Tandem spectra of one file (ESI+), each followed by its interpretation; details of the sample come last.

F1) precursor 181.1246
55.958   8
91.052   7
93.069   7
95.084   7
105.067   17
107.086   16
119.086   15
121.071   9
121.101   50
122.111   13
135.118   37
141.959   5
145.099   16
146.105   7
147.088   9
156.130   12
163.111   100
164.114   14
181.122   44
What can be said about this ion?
Best ion formula, uncertain: C11H17O2+. Observed at 5.4 min.
Peaks: 181.122: precursor; 163.111: C11H15O+ (loss of H2O); 135.118: C10H15+ (loss of CH2O2); 121.101: C9H13+ (loss of C2H4O2); 119.086: C9H11+ (loss of C2H6O2); 107.086: C8H11+ (loss of C3H6O2); 95.084: C7H11+ (loss of C4H6O2); 93.069: C7H9+ (loss of C4H8O2); 91.052: C7H7+ (loss of C4H10O2)
Structure candidates for C11H16O2 [M+H]+, most likely first: 23% Dihydroactinidiolide, CC1(C)CCCC2(C)OC(=O)C=C12; 7% COC(=O)CC1(C)C2C=CCCC21; 4% 3a,7a-dimethyl-3,5,6,7-tetrahydro-2H-indene-1,4-dione, CC12CCCC(=O)C1(C)CCC2=O; 66% other

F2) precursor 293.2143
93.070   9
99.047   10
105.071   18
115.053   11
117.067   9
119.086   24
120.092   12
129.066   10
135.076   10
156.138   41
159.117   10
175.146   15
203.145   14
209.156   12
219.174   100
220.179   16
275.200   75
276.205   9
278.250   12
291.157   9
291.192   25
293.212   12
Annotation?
Best ion formula, uncertain: C18H29O3+. Observed at 5.9 min.
Peaks: 293.212: precursor; 275.200: C18H27O2+ (loss of H2O); 219.174: C15H23O+ (loss of C3H6O2); 203.145: C14H19O+ (loss of C4H10O2); 175.146: C13H19+ (loss of C5H10O3); 159.117: C12H15+ (loss of C6H14O3); 119.086: C9H11+ (loss of C9H18O3); 115.053: C9H7+ (loss of C9H22O3); 105.071: C8H9+ (loss of C10H20O3); 93.070: C7H9+

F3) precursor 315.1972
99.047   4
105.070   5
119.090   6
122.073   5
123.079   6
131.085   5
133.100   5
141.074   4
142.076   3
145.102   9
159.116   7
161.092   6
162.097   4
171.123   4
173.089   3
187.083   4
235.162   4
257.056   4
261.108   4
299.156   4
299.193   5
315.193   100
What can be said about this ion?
Best ion formula, uncertain: C20H27O3+. Observed at 5.8 min.

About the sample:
Organism: Cyanobacteria
Instrument: maXis
Preparation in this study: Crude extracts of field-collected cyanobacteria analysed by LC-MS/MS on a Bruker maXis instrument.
Method: maXis LC-MS/MS
Material: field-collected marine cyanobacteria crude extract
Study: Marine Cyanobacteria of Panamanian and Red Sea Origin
